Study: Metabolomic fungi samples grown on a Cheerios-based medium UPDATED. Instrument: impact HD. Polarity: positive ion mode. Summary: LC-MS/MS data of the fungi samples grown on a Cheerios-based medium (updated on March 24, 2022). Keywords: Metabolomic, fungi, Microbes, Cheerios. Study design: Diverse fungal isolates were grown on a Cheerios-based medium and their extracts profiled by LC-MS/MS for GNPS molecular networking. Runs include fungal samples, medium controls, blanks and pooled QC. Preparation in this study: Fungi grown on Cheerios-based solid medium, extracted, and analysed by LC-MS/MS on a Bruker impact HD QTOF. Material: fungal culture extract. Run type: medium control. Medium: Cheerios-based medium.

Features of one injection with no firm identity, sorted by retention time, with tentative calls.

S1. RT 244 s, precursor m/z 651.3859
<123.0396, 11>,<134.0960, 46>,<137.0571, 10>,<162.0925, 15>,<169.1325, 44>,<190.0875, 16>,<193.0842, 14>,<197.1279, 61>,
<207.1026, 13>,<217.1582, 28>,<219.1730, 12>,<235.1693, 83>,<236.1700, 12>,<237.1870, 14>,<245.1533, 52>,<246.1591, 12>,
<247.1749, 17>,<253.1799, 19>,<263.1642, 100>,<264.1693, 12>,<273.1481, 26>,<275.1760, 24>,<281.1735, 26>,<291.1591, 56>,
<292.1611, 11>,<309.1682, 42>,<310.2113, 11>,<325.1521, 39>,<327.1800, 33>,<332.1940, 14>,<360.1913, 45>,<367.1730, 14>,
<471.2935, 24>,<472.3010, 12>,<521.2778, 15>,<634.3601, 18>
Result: Best ion formula, uncertain: C35H51N6O6+. A better scan would help confirm this. (p = 0.79).
Peak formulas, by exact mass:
  m/z 134.0960 C9H12N+
  m/z 169.1325 C9H17N2O+
  m/z 193.0842 C9H11N3O2+•
  m/z 197.1279 C10H17N2O2+
  m/z 207.1026 C15H13N+•
  m/z 217.1582 C15H21O+
  m/z 219.1730 C15H23O+
  m/z 235.1693 C15H23O2+
  m/z 245.1533 C16H21O2+
  m/z 247.1749 C10H23N4O3+
  m/z 253.1799 C15H25O3+
  m/z 263.1642 C16H23O3+
  m/z 273.1481 C17H21O3+
  m/z 275.1760 C16H23N2O2+
  m/z 281.1735 C16H25O4+
  m/z 309.1682 C17H25O5+
  m/z 310.2113 C16H28N3O3+
  m/z 360.1913 C19H26N3O4+
  m/z 634.3601 C35H48N5O6+ (loss of NH3)

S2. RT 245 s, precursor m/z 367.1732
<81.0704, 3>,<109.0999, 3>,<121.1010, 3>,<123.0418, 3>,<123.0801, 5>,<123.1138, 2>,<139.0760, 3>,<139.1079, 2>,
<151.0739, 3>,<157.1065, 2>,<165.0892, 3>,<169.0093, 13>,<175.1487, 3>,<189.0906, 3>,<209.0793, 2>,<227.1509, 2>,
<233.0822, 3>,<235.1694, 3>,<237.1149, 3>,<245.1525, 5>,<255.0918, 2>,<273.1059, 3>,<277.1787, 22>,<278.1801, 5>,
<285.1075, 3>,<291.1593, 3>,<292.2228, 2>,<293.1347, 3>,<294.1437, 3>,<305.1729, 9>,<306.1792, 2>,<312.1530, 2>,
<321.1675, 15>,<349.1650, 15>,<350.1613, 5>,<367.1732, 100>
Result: Best ion formula, uncertain: C17H28NaO7+. (p = 0.53).
Peak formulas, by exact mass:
  m/z 81.0704 C6H9+
  m/z 109.0999 C8H13+
  m/z 121.1010 C9H13+
  m/z 139.1079 C7H16NaO+
  m/z 169.0093 C5H6NaO5+ (loss of C12H22O2)
  m/z 189.0906 C12H13O2+ (loss of C5H15NaO5)
  m/z 209.0793 C11H13O4+ (loss of C6H15NaO3)
  m/z 235.1694 C15H23O2+ (loss of C2H5NaO5)
  m/z 245.1525 C16H21O2+ (loss of CH7NaO5)
  m/z 291.1593 C17H23O4+ (loss of H5NaO3)
  m/z 293.1347 C14H22NaO5+ (loss of C3H6O2)
  m/z 305.1729 C16H26NaO4+ (loss of CH2O3)
  m/z 321.1675 C16H26NaO5+ (loss of CH2O2)
  m/z 367.1732 precursor

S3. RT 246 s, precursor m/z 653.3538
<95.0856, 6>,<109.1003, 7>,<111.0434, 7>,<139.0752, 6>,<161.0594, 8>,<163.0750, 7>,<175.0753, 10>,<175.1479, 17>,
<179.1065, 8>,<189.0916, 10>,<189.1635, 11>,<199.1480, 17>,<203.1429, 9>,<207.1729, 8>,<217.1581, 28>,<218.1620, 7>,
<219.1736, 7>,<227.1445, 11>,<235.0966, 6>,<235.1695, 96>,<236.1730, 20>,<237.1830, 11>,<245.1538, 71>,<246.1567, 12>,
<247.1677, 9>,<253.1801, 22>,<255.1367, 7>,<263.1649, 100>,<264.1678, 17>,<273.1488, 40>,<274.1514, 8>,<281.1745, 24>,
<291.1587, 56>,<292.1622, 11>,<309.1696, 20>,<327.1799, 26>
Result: The ion is C34H53O12+. (p = 0.99).
Structure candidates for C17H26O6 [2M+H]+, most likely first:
  2-(1-carboxyundec-10-enyl)-5-oxooxolane-2-carboxylic acid, C=CCCCCCCCCC(C(=O)O)C1(C(=O)O)CCC(=O)O1 0.30
  CCCCCCC1C=CC(C(C)C(=O)O)C(C(=O)O)C1C(=O)O 0.07
  CC1=C(C(=O)O)C(CCCCCCCCCCC(=O)O)OC1=O (in silico) 0.03
  something else 0.60
Peak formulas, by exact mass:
  m/z 95.0856 C7H11+
  m/z 109.1003 C8H13+
  m/z 111.0434 C6H7O2+
  m/z 139.0752 C8H11O2+
  m/z 161.0594 C10H9O2+
  m/z 163.0750 C10H11O2+
  m/z 175.0753 C11H11O2+
  m/z 175.1479 C13H19+
  m/z 179.1065 C11H15O2+
  m/z 189.1635 C14H21+
  m/z 199.1480 C15H19+
  m/z 203.1429 C14H19O+
  m/z 207.1729 C14H23O+
  m/z 217.1581 C15H21O+
  m/z 219.1736 C15H23O+
  m/z 235.0966 C13H15O4+
  m/z 235.1695 C15H23O2+
  m/z 237.1830 C15H25O2+
  m/z 245.1538 C16H21O2+
  m/z 247.1677 C16H23O2+
  m/z 253.1801 C15H25O3+
  m/z 255.1367 C17H19O2+
  m/z 273.1488 C17H21O3+
  m/z 281.1745 C16H25O4+
  m/z 291.1587 C17H23O4+
  m/z 309.1696 C17H25O5+
  m/z 327.1799 C17H27O6+

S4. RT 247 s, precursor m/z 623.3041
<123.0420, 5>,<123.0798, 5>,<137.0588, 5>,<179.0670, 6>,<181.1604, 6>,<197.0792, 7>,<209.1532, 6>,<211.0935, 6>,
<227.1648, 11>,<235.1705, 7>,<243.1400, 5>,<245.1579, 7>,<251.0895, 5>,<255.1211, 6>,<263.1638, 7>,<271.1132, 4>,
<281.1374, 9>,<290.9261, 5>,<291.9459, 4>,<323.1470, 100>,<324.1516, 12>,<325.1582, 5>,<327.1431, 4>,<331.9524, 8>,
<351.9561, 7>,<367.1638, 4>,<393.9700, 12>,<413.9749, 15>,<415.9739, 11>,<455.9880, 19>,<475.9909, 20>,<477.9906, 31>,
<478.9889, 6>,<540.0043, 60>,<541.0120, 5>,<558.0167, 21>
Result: Best ion formula, uncertain: C30H48NaO12+.

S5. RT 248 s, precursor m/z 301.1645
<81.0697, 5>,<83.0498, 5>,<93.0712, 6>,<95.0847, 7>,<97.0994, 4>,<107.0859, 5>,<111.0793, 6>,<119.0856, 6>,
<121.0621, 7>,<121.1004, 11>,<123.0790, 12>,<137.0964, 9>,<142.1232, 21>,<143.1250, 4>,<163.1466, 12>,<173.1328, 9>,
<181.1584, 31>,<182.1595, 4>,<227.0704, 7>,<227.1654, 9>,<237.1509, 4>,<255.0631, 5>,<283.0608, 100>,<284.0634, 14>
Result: Losses from the precursor: C6H12O6 to 121.1004. Small ions: 137.0964 C9H13O+, 121.1004 C9H13+, 119.0856 C9H11+, 107.0859 C8H11+, 95.0847 C7H11+, 81.0697 C6H9+.

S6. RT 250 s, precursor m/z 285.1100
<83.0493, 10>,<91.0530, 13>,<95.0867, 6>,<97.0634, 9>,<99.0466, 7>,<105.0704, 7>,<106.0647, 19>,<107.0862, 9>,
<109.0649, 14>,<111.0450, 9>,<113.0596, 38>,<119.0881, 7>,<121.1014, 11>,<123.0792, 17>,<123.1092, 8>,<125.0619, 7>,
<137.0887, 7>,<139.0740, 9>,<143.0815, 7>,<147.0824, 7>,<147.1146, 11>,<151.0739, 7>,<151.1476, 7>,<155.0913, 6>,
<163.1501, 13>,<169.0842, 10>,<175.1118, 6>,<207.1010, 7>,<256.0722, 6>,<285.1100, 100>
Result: Best ion formula, uncertain: C15H18NaO4+. (p = 0.55).
Peak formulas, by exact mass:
  m/z 83.0493 C5H7O+
  m/z 91.0530 C7H7+ (loss of C8H11NaO4)
  m/z 105.0704 C8H9+ (loss of C7H9NaO4)
  m/z 107.0862 C8H11+ (loss of C7H7NaO4)
  m/z 109.0649 C7H9O+ (loss of C8H9NaO3)
  m/z 113.0596 C6H9O2+ (loss of C9H9NaO2)
  m/z 121.1014 C9H13+ (loss of C6H5NaO4)
  m/z 139.0740 C8H11O2+ (loss of C7H7NaO2)
  m/z 151.0739 C9H11O2+ (loss of C6H7NaO2)
  m/z 175.1118 C12H15O+ (loss of C3H3NaO3)
  m/z 207.1010 C12H15O3+ (loss of C3H3NaO)
  m/z 285.1100 precursor

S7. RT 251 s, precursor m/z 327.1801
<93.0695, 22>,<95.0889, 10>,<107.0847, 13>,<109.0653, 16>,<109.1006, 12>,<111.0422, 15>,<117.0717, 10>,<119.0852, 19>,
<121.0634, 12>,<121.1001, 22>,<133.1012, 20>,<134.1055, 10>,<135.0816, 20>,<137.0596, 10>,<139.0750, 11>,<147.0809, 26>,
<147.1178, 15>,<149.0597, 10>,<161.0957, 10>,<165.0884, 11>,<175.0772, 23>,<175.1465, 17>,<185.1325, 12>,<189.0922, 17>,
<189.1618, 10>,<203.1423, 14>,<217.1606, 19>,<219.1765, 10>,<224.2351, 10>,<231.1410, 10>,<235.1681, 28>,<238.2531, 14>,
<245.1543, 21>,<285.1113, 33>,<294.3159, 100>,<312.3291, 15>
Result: Likely formula C17H26O6 ([M+H]+, ion C17H27O6+).

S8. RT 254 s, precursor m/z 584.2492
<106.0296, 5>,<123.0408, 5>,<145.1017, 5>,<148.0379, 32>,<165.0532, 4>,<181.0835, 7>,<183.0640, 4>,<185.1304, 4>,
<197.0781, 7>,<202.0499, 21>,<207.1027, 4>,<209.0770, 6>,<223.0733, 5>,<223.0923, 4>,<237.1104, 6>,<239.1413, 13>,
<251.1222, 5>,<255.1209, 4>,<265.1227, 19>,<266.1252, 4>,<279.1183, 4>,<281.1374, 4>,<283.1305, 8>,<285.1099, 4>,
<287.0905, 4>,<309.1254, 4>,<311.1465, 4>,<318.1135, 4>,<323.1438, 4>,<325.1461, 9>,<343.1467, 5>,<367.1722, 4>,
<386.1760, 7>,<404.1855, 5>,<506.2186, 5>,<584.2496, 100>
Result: [M+H]+ of C31H37NO10; best candidate, uncertain: Pyripyropene A, CC(=O)OCC1(C)C(OC(C)=O)CCC2(C)C1CC(OC(C)=O)C1(C)Oc3cc(-c4cccnc4)oc(=O)c3C(O)C21. Class: Steroids and steroid derivatives. (p = 0.55).
Structure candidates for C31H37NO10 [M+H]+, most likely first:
  Pyripyropene A, CC(=O)OCC1(C)C(OC(C)=O)CCC2(C)C1CC(OC(C)=O)C1(C)Oc3cc(-c4cccnc4)oc(=O)c3C(O)C21 0.55
  CC(=O)OCC1(C)C(OC(C)=O)CCC2(C)C1CC(OC(C)=O)C1(C)Oc3cc(-c4ccncc4)oc(=O)c3C(O)C21 0.04
  CC(=O)OCC1(COC(C)=O)C(OC(C)=O)CCC2(C)C3C(O)c4c(cc(-c5cccnc5)oc4=O)OC3(C)CCC21 (in silico) 0.03
  something else 0.38
Peak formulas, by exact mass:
  m/z 145.1017 C11H13+
  m/z 148.0379 C8H6NO2+
  m/z 165.0532 C9H9O3+
  m/z 183.0640 C9H11O4+
  m/z 202.0499 C11H8NO3+
  m/z 207.1027 C15H13N+•
  m/z 237.1104 C13H17O4+
  m/z 239.1413 C17H19O+
  m/z 255.1209 C13H19O5+
  m/z 265.1227 C18H17O2+
  m/z 281.1374 C15H21O5+
  m/z 283.1305 C18H19O3+
  m/z 285.1099 C17H17O4+
  m/z 287.0905 C16H15O5+
  m/z 309.1254 C23H17O+
  m/z 311.1465 C16H23O6+
  m/z 325.1461 C23H19NO+•
  m/z 367.1722 C19H27O7+
  m/z 404.1855 C25H26NO4+ (loss of C6H12O6)
  m/z 584.2496 precursor
